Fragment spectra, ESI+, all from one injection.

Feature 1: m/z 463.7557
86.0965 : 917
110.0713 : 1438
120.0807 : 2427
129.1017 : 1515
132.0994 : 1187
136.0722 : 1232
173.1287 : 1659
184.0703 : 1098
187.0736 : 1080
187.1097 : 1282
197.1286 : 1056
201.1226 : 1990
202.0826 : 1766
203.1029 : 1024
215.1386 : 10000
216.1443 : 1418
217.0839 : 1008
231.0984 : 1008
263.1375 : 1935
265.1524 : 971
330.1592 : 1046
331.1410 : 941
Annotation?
Fragments with one fitting formula: 173.1287 C8H17N2O2+, 129.1017 C6H13N2O+, 120.0807 C8H10N+, 110.0713 C5H8N3+, 86.0965 C5H12N+. Often a marker: 120.0807 (phenylalanine immonium); isomers are possible. Observed at 3.0 min.

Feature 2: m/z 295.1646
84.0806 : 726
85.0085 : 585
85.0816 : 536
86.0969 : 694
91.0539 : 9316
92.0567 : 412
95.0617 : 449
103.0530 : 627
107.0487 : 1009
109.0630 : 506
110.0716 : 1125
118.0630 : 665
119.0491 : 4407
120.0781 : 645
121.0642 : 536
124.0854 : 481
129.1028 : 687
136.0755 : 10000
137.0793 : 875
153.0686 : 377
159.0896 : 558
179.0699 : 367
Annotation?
Likely H-Tyr-Leu-OH, CC(C)CC(NC(=O)C(N)Cc1ccc(O)cc1)C(=O)O or a close isomer (C15H22N2O4, [M+H]+). Likely class: Carboxylic acids and derivatives. (p = 0.88). Observed at 3.0 min.
Annotated peaks: 136.0755 C8H10NO+; 129.1028 C6H13N2O+; 121.0642 C8H9O+; 119.0491 C8H7O+; 107.0487 C7H7O+; 103.0530 C8H7+; 91.0539 C7H7+; 86.0969 C5H12N+; 84.0806 C5H10N+
Possible structures for C15H22N2O4 [M+H]+ (probability): H-Tyr-Leu-OH, CC(C)CC(NC(=O)C(N)Cc1ccc(O)cc1)C(=O)O, p=37%; H-Tyr-Ile-OH, CCC(C)C(NC(=O)C(N)Cc1ccc(O)cc1)C(=O)O, p=9%; something else, p=54%

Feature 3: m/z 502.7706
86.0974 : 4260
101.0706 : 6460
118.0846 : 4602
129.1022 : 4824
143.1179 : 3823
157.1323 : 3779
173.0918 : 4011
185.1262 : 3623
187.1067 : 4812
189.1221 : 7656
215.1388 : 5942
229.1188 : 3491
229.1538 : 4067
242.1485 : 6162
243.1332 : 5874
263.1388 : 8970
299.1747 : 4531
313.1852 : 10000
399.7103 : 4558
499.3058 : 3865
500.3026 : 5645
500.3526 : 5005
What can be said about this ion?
Fragments with one fitting formula: 173.0918 C7H13N2O3+, 143.1179 C7H15N2O+, 129.1022 C6H13N2O+, 101.0706 C4H9N2O+. Observed at 3.0 min.

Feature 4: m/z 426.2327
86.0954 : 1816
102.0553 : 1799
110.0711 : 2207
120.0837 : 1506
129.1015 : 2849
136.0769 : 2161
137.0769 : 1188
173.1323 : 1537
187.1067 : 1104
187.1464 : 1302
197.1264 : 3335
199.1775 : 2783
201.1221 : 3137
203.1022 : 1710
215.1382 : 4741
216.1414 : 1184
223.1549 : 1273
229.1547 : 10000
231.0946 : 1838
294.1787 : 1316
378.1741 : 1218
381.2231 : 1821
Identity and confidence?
Mass differences fit C8H13NO5 to 223.1549. Fragments with one fitting formula: 173.1323 C13H17+, 110.0711 C5H8N3+, 102.0553 C4H8NO2+. Often a marker: 110.0711 (histidine immonium); isomers are possible. Observed at 3.0 min.

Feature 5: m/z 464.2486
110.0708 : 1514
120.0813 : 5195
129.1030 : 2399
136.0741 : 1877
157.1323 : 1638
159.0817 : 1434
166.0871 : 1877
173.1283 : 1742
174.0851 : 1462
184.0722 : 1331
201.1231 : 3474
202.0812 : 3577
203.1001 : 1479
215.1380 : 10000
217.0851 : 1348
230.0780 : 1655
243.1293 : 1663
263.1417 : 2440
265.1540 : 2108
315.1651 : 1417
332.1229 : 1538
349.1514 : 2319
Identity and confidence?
Best ion formula, uncertain: C22H34N5O6+. The call may need more than this one scan. (p = 0.53). Observed at 3.0 min.
Annotated peaks: 332.1229 C16H18N3O5+; 315.1651 C13H23N4O5+; 265.1540 C14H21N2O3+; 263.1417 C19H19O+; 243.1293 C6H19N4O6+; 230.0780 C10H14O6+•; 217.0851 C13H13O3+; 215.1380 C10H19N2O3+; 202.0812 C7H12N3O4+; 201.1231 C9H17N2O3+; 184.0722 C7H10N3O3+; 173.1283 C8H17N2O2+; 157.1323 C8H17N2O+; 136.0741 C6H8N4+•; 120.0813 C8H10N+; 110.0708 C5H8N3+

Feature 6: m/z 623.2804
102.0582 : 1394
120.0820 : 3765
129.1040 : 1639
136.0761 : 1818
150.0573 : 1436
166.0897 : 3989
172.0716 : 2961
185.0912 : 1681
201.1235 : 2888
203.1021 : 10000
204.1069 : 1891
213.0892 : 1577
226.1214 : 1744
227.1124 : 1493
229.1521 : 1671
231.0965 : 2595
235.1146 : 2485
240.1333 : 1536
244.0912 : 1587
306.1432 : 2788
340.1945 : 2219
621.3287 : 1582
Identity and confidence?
Fragments with one fitting formula: 172.0716 C6H10N3O3+. Observed at 3.0 min.

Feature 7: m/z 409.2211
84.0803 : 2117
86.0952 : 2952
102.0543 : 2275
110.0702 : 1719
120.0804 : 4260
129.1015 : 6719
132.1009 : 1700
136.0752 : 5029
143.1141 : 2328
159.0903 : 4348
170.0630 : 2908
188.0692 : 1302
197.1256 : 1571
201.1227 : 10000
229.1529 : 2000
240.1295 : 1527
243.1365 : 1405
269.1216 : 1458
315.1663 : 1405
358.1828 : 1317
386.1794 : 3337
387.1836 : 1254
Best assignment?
Fragments with one fitting formula: 136.0752 C8H10NO+, 120.0804 C8H10N+, 102.0543 C4H8NO2+, 84.0803 C5H10N+. Often a marker: 136.0752 (tyrosine immonium), 120.0804 (phenylalanine immonium), 84.0803 (lysine or pipecolate immonium); isomers are possible. Observed at 3.0 min.

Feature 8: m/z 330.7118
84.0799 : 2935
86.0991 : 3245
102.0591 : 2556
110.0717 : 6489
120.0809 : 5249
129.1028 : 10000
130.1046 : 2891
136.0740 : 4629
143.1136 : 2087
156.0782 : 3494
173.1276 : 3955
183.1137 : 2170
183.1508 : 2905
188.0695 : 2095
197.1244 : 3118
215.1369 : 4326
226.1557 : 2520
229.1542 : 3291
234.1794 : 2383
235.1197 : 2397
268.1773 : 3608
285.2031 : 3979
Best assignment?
Fragments with one fitting formula: 120.0809 C8H10N+. Often a marker: 120.0809 (phenylalanine immonium); isomers are possible. Observed at 3.0 min.

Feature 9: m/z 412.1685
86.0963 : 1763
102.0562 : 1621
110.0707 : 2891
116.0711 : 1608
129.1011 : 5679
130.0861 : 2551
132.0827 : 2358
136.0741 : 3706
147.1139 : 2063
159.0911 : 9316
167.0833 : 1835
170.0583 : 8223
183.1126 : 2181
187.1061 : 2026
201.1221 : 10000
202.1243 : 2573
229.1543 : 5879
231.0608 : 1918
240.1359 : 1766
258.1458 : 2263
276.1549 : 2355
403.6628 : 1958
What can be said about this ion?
Fragments with one fitting formula: 159.0911 C10H11N2+, 130.0861 C6H12NO2+, 110.0707 C5H8N3+, 86.0963 C5H12N+. Often a marker: 159.0911 (tryptophan immonium), 110.0707 (histidine immonium), 86.0963 (leucine or isoleucine immonium); isomers are possible. Observed at 3.0 min.

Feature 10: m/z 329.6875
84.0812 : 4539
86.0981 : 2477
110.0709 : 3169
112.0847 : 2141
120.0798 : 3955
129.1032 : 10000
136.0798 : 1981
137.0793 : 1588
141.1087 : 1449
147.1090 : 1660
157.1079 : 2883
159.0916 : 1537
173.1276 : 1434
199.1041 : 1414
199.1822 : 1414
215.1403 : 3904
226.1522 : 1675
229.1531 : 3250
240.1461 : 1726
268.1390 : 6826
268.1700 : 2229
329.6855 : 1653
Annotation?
Fragments with one fitting formula: 110.0709 C5H8N3+. Often a marker: 110.0709 (histidine immonium); isomers are possible. Observed at 2.9 min.

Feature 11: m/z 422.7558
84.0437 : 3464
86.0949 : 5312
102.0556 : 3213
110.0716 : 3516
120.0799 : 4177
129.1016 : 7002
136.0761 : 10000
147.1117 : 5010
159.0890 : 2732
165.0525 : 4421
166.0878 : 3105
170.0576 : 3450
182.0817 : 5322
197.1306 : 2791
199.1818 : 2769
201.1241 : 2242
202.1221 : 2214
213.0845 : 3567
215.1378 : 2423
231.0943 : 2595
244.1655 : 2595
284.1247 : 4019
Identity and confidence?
Fragments with one fitting formula: 129.1016 C6H13N2O+, 120.0799 C8H10N+, 84.0437 C4H6NO+. Often a marker: 120.0799 (phenylalanine immonium), 84.0437 (glutamate or glutamine fragment); isomers are possible. Observed at 3.0 min.

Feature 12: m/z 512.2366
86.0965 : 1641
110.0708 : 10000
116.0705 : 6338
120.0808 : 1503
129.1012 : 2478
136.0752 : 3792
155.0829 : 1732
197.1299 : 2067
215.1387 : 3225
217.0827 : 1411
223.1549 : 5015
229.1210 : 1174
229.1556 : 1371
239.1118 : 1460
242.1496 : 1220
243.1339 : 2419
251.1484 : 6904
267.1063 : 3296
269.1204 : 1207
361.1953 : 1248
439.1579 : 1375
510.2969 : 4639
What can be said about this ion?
Fragments with one fitting formula: 136.0752 C8H10NO+, 120.0808 C8H10N+, 116.0705 C5H10NO2+, 110.0708 C5H8N3+, 86.0965 C5H12N+. Often a marker: 136.0752 (tyrosine immonium), 120.0808 (phenylalanine immonium), 110.0708 (histidine immonium); isomers are possible. Observed at 3.0 min.

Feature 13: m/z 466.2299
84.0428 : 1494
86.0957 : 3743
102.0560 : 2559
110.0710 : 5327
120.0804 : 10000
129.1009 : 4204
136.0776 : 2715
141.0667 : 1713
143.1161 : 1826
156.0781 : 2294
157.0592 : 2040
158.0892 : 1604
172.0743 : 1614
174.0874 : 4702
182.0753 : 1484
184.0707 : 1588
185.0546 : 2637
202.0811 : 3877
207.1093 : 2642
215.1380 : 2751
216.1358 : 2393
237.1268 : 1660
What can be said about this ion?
Fragments with one fitting formula: 120.0804 C8H10N+, 110.0710 C5H8N3+, 86.0957 C5H12N+. Often a marker: 120.0804 (phenylalanine immonium), 110.0710 (histidine immonium); isomers are possible. Observed at 3.0 min.

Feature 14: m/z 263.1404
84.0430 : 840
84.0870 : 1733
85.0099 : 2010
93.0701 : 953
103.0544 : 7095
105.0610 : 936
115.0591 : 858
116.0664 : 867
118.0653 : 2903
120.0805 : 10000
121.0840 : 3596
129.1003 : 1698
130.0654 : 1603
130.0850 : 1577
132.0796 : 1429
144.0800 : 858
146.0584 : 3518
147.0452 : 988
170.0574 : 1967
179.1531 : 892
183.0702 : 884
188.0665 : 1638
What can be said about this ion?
Fragments with one fitting formula: 130.0654 C9H8N+, 120.0805 C8H10N+, 118.0653 C8H8N+, 103.0544 C8H7+, 93.0701 C7H9+. Often a marker: 130.0654 (indole methylene), 120.0805 (phenylalanine immonium); isomers are possible. Observed at 3.0 min.

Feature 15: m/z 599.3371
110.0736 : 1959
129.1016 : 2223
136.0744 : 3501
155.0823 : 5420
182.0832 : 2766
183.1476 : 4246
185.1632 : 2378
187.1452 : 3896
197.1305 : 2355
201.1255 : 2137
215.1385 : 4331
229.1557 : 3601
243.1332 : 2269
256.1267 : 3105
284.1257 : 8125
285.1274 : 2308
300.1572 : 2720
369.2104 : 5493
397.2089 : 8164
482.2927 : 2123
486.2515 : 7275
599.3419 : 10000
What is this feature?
Likely formula C27H46N6O9 ([M+H]+, ion C27H47N6O9+). This scan alone may not settle the call. (p = 0.74). Observed at 3.0 min.
Annotated peaks: 599.3419 C27H47N6O9+ precursor; 397.2089 C20H31NO7+•; 369.2104 C16H33O9+; 300.1572 C16H20N4O2+•; 243.1332 C11H19N2O4+; 215.1385 C10H19N2O3+; 201.1255 C12H15N3+•; 182.0832 C12H10N2+•; 136.0744 C6H8N4+•; 129.1016 C6H13N2O+

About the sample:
Sample origin: Homo sapiens
MS platform: maXis
This injection: clinical group: cystic fibrosis; extract: ethyl acetate and methanol; method: Bruker maXis Impact II, C18 reversed-phase LC-MS/MS; material: sputum
Project: Longitudinal CF Sputum Samples
Repository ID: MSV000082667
